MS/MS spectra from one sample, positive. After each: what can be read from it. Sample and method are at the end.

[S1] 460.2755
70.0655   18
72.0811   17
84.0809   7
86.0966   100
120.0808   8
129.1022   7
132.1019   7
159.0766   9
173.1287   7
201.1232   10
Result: Best ion formula, uncertain: C20H38N5O7+. This scan alone may not settle the call. (p = 0.76). RT = 2.4 min.
Annotated peaks: 70.0655: C4H8N+ | 72.0811: C4H10N+ | 84.0809: C5H10N+ | 86.0966: C5H12N+ | 120.0808: C8H10N+ | 132.1019: C6H14NO2+ | 159.0766: C6H11N2O3+ | 173.1287: C8H17N2O2+ | 201.1232: C9H17N2O3+

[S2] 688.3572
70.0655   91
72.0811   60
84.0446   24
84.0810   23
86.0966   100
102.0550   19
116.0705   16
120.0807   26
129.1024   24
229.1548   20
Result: Low-mass fragments fit 120.0807 C8H10N+, 116.0705 C5H10NO2+, 102.0550 C4H8NO2+, 86.0966 C5H12N+, 84.0810 C5H10N+, 84.0446 C4H6NO+, 72.0811 C4H10N+, 70.0655 C4H8N+. Possible markers: 120.0807 (phenylalanine immonium), 86.0966 (leucine or isoleucine immonium), 84.0810 (lysine or pipecolate immonium). RT = 2.5 min

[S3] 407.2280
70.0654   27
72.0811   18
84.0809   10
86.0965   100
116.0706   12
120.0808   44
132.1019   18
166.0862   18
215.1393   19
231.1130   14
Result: Ion C20H31N4O5+, likely [M+H]+ of C20H30N4O5; structure open. (p = 0.95). RT = 2.5 min.
Annotated peaks: 70.0654: C4H8N+ | 72.0811: C4H10N+ | 84.0809: C5H10N+ | 86.0965: C5H12N+ | 116.0706: C5H10NO2+ | 120.0808: C8H10N+ | 132.1019: C6H14NO2+ | 166.0862: C9H12NO2+ | 215.1393: C10H19N2O3+ | 231.1130: C13H15N2O2+
Structure candidates for C20H30N4O5 [M+H]+, most likely first: Gln-Phe-Ile, CCC(C)C(NC(=O)C(Cc1ccccc1)NC(=O)C(N)CCC(N)=O)C(=O)O, p=0.15 | something else, p=0.85

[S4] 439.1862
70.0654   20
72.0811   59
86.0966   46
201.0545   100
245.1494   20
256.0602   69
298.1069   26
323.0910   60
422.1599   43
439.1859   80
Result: Ion C24H27N2O6+, likely [M+H]+ of C24H26N2O6; structure open. (p = 0.84). RT = 2.5 min.
Annotated peaks: 70.0654: C4H8N+ | 72.0811: C4H10N+ | 86.0966: C5H12N+ | 201.0545: C12H9O3+ | 256.0602: C14H10NO4+ | 298.1069: C17H16NO4+ | 323.0910: C19H15O5+ | 422.1599: C24H24NO6+ loss of NH3 | 439.1859: C24H27N2O6+ precursor

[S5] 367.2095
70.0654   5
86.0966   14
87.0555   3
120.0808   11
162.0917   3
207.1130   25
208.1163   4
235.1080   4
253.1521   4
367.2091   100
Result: Low-mass fragments fit 120.0808 C8H10N+, 87.0555 C3H7N2O+, 86.0966 C5H12N+, 70.0654 C4H8N+. Possible markers: 120.0808 (phenylalanine immonium), 86.0966 (leucine or isoleucine immonium), 70.0654 (proline immonium). RT = 2.5 min

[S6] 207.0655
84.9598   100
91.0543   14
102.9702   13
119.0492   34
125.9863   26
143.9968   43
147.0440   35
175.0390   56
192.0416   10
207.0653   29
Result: Tentatively Sinapic acid, COc1cc(C=CC(=O)O)cc(OC)c1O (C11H12O5, [M+H-H2O]+). Much of the strong signal is not assigned to this ion. RT = 2.5 min

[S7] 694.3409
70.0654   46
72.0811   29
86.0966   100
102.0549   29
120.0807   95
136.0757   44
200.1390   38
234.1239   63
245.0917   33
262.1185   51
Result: Low-mass fragments fit 120.0807 C8H10N+, 102.0549 C4H8NO2+, 86.0966 C5H12N+, 72.0811 C4H10N+, 70.0654 C4H8N+. Possible markers: 120.0807 (phenylalanine immonium), 86.0966 (leucine or isoleucine immonium), 70.0654 (proline immonium). RT = 2.5 min

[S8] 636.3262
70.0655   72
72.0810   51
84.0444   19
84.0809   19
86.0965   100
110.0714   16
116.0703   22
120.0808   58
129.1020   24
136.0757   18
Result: Best ion formula, uncertain: C30H46N5O10+. (p = 0.56). RT = 2.5 min.
Annotated peaks: 70.0655: C4H8N+ | 72.0810: C4H10N+ | 84.0444: C4H6NO+ | 84.0809: C5H10N+ | 86.0965: C5H12N+ | 110.0714: C5H8N3+ | 116.0703: C5H10NO2+ | 120.0808: C8H10N+ | 136.0757: C8H10NO+

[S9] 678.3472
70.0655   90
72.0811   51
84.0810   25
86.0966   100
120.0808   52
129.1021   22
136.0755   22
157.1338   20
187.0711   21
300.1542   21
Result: Low-mass fragments fit 120.0808 C8H10N+, 86.0966 C5H12N+, 84.0810 C5H10N+, 72.0811 C4H10N+, 70.0655 C4H8N+. Possible markers: 120.0808 (phenylalanine immonium), 86.0966 (leucine or isoleucine immonium), 84.0810 (lysine or pipecolate immonium). RT = 2.5 min

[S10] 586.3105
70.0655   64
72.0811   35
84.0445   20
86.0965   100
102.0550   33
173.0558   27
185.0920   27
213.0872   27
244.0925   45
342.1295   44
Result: Tentatively CCC(C)C(NC(=O)C(CC(=O)O)NC(=O)C(NC(=O)C1CCCN1C(=O)C(N)CCC(=O)O)C(C)CC)C(=O)O or a related isomer (C26H43N5O10, [M+H]+). Likely class: Polypeptides. (p = 0.52). RT = 2.5 min.
Annotated peaks: 70.0655: C4H8N+ | 72.0811: C4H10N+ | 84.0445: C4H6NO+ | 86.0965: C5H12N+ | 102.0550: C4H8NO2+ | 173.0558: C6H9N2O4+ | 185.0920: C8H13N2O3+ | 213.0872: C9H13N2O4+ | 244.0925: C9H14N3O5+ | 342.1295: C14H20N3O7+

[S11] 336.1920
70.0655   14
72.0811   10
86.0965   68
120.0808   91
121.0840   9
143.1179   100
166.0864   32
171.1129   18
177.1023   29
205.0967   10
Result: Tentatively Gly-Leu-Phe, CC(C)CC(NC(=O)CN)C(=O)NC(Cc1ccccc1)C(=O)O or a related isomer (C17H25N3O4, [M+H]+). (p = 0.52). RT = 2.5 min.
Annotated peaks: 70.0655: C4H8N+ | 72.0811: C4H10N+ | 86.0965: C5H12N+ | 120.0808: C8H10N+ | 143.1179: C7H15N2O+ | 166.0864: C9H12NO2+ | 171.1129: C8H15N2O2+ | 177.1023: C10H13N2O+ | 205.0967: C11H13N2O2+
Structure candidates for C17H25N3O4 [M+H]+, most likely first: Gly-Leu-Phe, CC(C)CC(NC(=O)CN)C(=O)NC(Cc1ccccc1)C(=O)O, p=0.29 | Gly-Phe-Leu, CC(C)CC(NC(=O)C(Cc1ccccc1)NC(=O)CN)C(=O)O, p=0.05 | Gly-Phe-Ile, CCC(C)C(NC(=O)C(Cc1ccccc1)NC(=O)CN)C(=O)O, p=0.05 | Gly-Ile-Phe, CCC(C)C(NC(=O)CN)C(=O)NC(Cc1ccccc1)C(=O)O, p=0.05 | something else, p=0.56

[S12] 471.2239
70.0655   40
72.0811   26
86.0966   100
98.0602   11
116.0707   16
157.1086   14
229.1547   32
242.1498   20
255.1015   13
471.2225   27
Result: Best ion formula, uncertain: C24H31N4O6+. This ion alone may not settle the call. (p = 0.58). RT = 2.5 min.
Annotated peaks: 70.0655: C4H8N+ | 72.0811: C4H10N+ | 86.0966: C5H12N+ | 98.0602: C5H8NO+ | 116.0707: C5H10NO2+ | 157.1086: C6H13N4O+ | 229.1547: C11H21N2O3+ | 242.1498: C11H20N3O3+ | 255.1015: C16H15O3+ | 471.2225: C24H31N4O6+ precursor

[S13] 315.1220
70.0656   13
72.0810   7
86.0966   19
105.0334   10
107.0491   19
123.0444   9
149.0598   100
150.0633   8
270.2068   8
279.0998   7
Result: Low-mass fragments fit 86.0966 C5H12N+, 72.0810 C4H10N+, 70.0656 C4H8N+. Possible markers: 86.0966 (leucine or isoleucine immonium). RT = 2.5 min

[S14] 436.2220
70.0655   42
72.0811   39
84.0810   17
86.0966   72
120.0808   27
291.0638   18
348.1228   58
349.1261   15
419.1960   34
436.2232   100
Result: Ion C25H30N3O4+, likely [M+H]+ of C25H29N3O4; structure open. (p = 0.88). RT = 2.5 min.
Annotated peaks: 70.0655: C4H8N+ | 72.0811: C4H10N+ | 84.0810: C5H10N+ | 86.0966: C5H12N+ | 120.0808: C8H10N+ | 291.0638: C18H11O4+ | 348.1228: C21H18NO4+ loss of C4H12N2 | 419.1960: C25H27N2O4+ loss of NH3 | 436.2232: C25H30N3O4+ precursor
Structure candidates for C25H29N3O4 [M+H]+, most likely first: Cadabicine, O=C1C=Cc2ccc(O)c(c2)Oc2ccc(cc2)C=CC(=O)NCCCNCCCCN1, p=0.22 | O=C1C=Cc2ccc(cc2)Oc2cc(ccc2O)C=CC(=O)NCCCNCCCCN1 (in silico), p=0.06 | something else, p=0.72

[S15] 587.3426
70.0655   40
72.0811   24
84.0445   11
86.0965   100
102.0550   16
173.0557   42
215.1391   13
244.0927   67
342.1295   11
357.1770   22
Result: Ion C26H47N6O9+, likely [M+H]+ of C26H46N6O9; structure open. This scan alone may not settle the call. (p = 0.91). RT = 2.5 min.
Annotated peaks: 70.0655: C4H8N+ | 72.0811: C4H10N+ | 84.0445: C4H6NO+ | 86.0965: C5H12N+ | 102.0550: C4H8NO2+ | 215.1391: C10H19N2O3+ | 244.0927: C9H14N3O5+ | 342.1295: C14H20N3O7+ | 357.1770: C15H25N4O6+

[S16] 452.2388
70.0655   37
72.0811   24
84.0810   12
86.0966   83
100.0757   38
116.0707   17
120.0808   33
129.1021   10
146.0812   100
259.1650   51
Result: Ion C22H34N3O7+, likely [M+H]+ of C22H33N3O7; structure open. Likely class: Carboxylic acids and derivatives. (p = 0.86). RT = 2.6 min.
Annotated peaks: 70.0655: C4H8N+ | 72.0811: C4H10N+ | 84.0810: C5H10N+ | 86.0966: C5H12N+ | 100.0757: C5H10NO+ | 116.0707: C5H10NO2+ | 120.0808: C8H10N+ | 146.0812: C6H12NO3+ | 259.1650: C12H23N2O4+

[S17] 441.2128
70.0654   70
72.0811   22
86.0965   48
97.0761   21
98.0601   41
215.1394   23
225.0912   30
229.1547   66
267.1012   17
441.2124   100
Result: Tentatively Phe-Gln-Phe, NC(=O)CCC(NC(=O)C(N)Cc1ccccc1)C(=O)NC(Cc1ccccc1)C(=O)O or a related isomer (C23H28N4O5, [M+H]+). This scan alone may not settle the call. (p = 0.64). RT = 2.6 min.
Annotated peaks: 70.0654: C4H8N+ | 72.0811: C4H10N+ | 86.0965: C5H12N+ | 97.0761: C5H9N2+ | 98.0601: C5H8NO+ | 215.1394: C10H19N2O3+ | 225.0912: C15H13O2+ | 229.1547: C11H21N2O3+ | 267.1012: C17H15O3+ | 441.2124: C23H29N4O5+ precursor
Structure candidates for C23H28N4O5 [M+H]+, most likely first: Phe-Gln-Phe, NC(=O)CCC(NC(=O)C(N)Cc1ccccc1)C(=O)NC(Cc1ccccc1)C(=O)O, p=0.64 | something else, p=0.36

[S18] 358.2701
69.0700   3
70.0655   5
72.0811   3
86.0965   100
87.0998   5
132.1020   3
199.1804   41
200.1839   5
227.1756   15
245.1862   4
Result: Ion C18H36N3O4+, likely [M+H]+ of C18H35N3O4; structure open. (p = 0.98). RT = 2.6 min.
Annotated peaks: 70.0655: C4H8N+ | 86.0965: C5H12N+ | 199.1804: C11H23N2O+ | 227.1756: C12H23N2O2+ | 245.1862: C12H25N2O3+
Structure candidates for C18H35N3O4 [M+H]+, most likely first: Leu-leu-leu, CC(C)CC(N)C(=O)NC(CC(C)C)C(=O)NC(CC(C)C)C(=O)O, p=0.15 | Ile-Ile-Ile, CCC(C)C(N)C(=O)NC(C(=O)NC(C(=O)O)C(C)CC)C(C)CC, p=0.04 | something else, p=0.81

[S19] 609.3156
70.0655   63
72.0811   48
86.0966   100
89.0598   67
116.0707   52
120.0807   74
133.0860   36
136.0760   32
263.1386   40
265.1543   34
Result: Best ion formula, uncertain: C26H46N6NaO9+. This ion alone may not settle the call. (p = 0.67). RT = 2.6 min.
Annotated peaks: 70.0655: C4H8N+ | 72.0811: C4H10N+ | 86.0966: C5H12N+ | 89.0598: C4H9O2+ | 116.0707: C5H10NO2+ | 120.0807: C8H10N+ | 133.0860: C6H13O3+ | 136.0760: C8H10NO+

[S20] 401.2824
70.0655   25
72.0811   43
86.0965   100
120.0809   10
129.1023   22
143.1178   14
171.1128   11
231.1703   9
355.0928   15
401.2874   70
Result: Formula candidates: C21H41N2O3S+, score 0.27. Low-mass fragments fit 120.0809 C8H10N+, 86.0965 C5H12N+, 72.0811 C4H10N+, 70.0655 C4H8N+. Possible markers: 86.0965 (leucine or isoleucine immonium), 70.0655 (proline immonium). RT = 2.6 min

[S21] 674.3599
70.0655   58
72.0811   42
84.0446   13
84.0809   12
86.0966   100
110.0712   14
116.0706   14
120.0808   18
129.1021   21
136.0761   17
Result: Low-mass fragments fit 120.0808 C8H10N+, 116.0706 C5H10NO2+, 86.0966 C5H12N+, 84.0809 C5H10N+, 84.0446 C4H6NO+, 72.0811 C4H10N+, 70.0655 C4H8N+. Possible markers: 120.0808 (phenylalanine immonium), 86.0966 (leucine or isoleucine immonium), 70.0655 (proline immonium). RT = 2.6 min

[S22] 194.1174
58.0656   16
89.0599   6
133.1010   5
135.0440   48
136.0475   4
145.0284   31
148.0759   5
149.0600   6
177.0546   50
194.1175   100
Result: Best ion formula, uncertain: C11H16NO2+. (p = 0.79). RT = 2.6 min.
Annotated peaks: 58.0656: C3H8N+ | 133.1010: C10H13+ loss of CH3NO2 | 135.0440: C8H7O2+ loss of C3H9N | 148.0759: C9H10NO+ loss of C2H6O | 149.0600: C9H9O2+ loss of C2H7N | 194.1175: C11H16NO2+ precursor
Structure candidates for C11H16NO2 [M]+, most likely first: (4-carboxyphenyl)methyl-trimethylazanium, C[N+](C)(C)Cc1ccc(C(=O)O)cc1, p=0.16 | something else, p=0.84

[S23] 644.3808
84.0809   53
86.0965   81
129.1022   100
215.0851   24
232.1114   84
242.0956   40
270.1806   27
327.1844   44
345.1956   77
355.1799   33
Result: Low-mass fragments fit 86.0965 C5H12N+, 84.0809 C5H10N+. Possible markers: 86.0965 (leucine or isoleucine immonium), 84.0809 (lysine or pipecolate immonium). RT = 2.6 min

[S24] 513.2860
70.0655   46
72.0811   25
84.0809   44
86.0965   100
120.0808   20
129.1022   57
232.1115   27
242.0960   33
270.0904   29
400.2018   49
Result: Low-mass fragments fit 120.0808 C8H10N+, 86.0965 C5H12N+, 84.0809 C5H10N+, 72.0811 C4H10N+, 70.0655 C4H8N+. Possible markers: 120.0808 (phenylalanine immonium), 86.0965 (leucine or isoleucine immonium), 84.0809 (lysine or pipecolate immonium). RT = 2.6 min

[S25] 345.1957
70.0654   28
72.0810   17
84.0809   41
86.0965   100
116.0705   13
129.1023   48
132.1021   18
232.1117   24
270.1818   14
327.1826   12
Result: Formula candidates: C15H29N4O3S+, score 0.30. Low-mass fragments fit 116.0705 C5H10NO2+, 86.0965 C5H12N+, 84.0809 C5H10N+, 72.0810 C4H10N+, 70.0654 C4H8N+. Possible markers: 86.0965 (leucine or isoleucine immonium), 84.0809 (lysine or pipecolate immonium), 70.0654 (proline immonium). RT = 2.6 min

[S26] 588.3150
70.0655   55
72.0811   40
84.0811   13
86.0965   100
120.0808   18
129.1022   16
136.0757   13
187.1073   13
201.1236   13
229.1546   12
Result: Low-mass fragments fit 120.0808 C8H10N+, 86.0965 C5H12N+, 84.0811 C5H10N+, 72.0811 C4H10N+, 70.0655 C4H8N+. Possible markers: 120.0808 (phenylalanine immonium), 86.0965 (leucine or isoleucine immonium), 70.0655 (proline immonium). RT = 2.6 min

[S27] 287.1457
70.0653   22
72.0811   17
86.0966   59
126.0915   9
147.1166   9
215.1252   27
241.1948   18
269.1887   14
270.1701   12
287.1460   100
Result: Low-mass fragments fit 147.1166 C11H15+, 86.0966 C5H12N+, 72.0811 C4H10N+, 70.0653 C4H8N+. Possible markers: 86.0966 (leucine or isoleucine immonium), 70.0653 (proline immonium). RT = 2.6 min

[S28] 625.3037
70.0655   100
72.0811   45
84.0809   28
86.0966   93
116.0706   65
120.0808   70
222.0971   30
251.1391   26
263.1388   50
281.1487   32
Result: Best ion formula, uncertain: C29H45N4O11+. (p = 0.68). RT = 2.6 min.
Annotated peaks: 70.0655: C4H8N+ | 72.0811: C4H10N+ | 84.0809: C5H10N+ | 86.0966: C5H12N+ | 116.0706: C5H10NO2+ | 120.0808: C8H10N+ | 222.0971: C8H16NO6+ | 251.1391: C13H19N2O3+ | 263.1388: C14H19N2O3+ | 281.1487: C14H21N2O4+

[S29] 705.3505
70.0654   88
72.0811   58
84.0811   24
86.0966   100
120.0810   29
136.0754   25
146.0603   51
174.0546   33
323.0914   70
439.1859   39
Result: Low-mass fragments fit 120.0810 C8H10N+, 86.0966 C5H12N+, 84.0811 C5H10N+, 72.0811 C4H10N+, 70.0654 C4H8N+. Possible markers: 120.0810 (phenylalanine immonium), 86.0966 (leucine or isoleucine immonium), 84.0811 (lysine or pipecolate immonium). RT = 2.6 min

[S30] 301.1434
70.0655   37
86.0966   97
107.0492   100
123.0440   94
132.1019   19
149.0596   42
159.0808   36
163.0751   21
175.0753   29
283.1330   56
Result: Precursor loses H2O to 283.1330. Low-mass fragments fit 86.0966 C5H12N+, 70.0655 C4H8N+. Possible markers: 86.0966 (leucine or isoleucine immonium), 70.0655 (proline immonium). RT = 2.6 min

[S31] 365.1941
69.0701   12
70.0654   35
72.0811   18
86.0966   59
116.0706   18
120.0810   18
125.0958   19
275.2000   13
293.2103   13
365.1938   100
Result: Low-mass fragments fit 120.0810 C8H10N+, 116.0706 C5H10NO2+, 86.0966 C5H12N+, 72.0811 C4H10N+, 70.0654 C4H8N+, 69.0701 C5H9+. Possible markers: 120.0810 (phenylalanine immonium), 86.0966 (leucine or isoleucine immonium), 70.0654 (proline immonium). RT = 2.6 min

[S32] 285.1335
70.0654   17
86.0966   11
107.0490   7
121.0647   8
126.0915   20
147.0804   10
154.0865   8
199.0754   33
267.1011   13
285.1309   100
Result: Formula candidates: C15H17N4O2+, score 0.84. Top candidate: [M+H]+ of C15H16N4O2. Under C15H17N4O2+: peaks explained: 199.0754 C13H11O2+, 154.0865 C8H12NO2+, 147.0804 C10H11O+, 126.0915 C7H12NO+, 121.0647 C8H9O+, 107.0490 C7H7O+, 86.0966 C5H12N+, 70.0654 C4H8N+. RT = 2.6 min

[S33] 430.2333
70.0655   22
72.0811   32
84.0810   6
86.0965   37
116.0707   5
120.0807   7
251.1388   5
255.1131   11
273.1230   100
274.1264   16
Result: Best ion formula, uncertain: C23H32N3O5+. This scan alone may not settle the call. (p = 0.80). RT = 2.7 min.
Annotated peaks: 70.0655: C4H8N+ | 72.0811: C4H10N+ | 84.0810: C5H10N+ | 86.0965: C5H12N+ | 116.0707: C5H10NO2+ | 120.0807: C8H10N+ | 251.1388: C13H19N2O3+ | 255.1131: C15H15N2O2+ | 273.1230: C15H17N2O3+

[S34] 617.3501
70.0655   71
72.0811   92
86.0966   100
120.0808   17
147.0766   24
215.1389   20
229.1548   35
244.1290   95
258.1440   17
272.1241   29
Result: Best ion formula, uncertain: C27H49N6O10+. (p = 0.59). RT = 2.7 min.
Annotated peaks: 70.0655: C4H8N+ | 72.0811: C4H10N+ | 86.0966: C5H12N+ | 120.0808: C8H10N+ | 147.0766: C5H11N2O3+ | 215.1389: C10H19N2O3+ | 229.1548: C11H21N2O3+ | 244.1290: C10H18N3O4+ | 258.1440: C11H20N3O4+ | 272.1241: C11H18N3O5+

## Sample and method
Organism or sample type: Mus musculus
Mass spectrometer: Q Exactive
Preparation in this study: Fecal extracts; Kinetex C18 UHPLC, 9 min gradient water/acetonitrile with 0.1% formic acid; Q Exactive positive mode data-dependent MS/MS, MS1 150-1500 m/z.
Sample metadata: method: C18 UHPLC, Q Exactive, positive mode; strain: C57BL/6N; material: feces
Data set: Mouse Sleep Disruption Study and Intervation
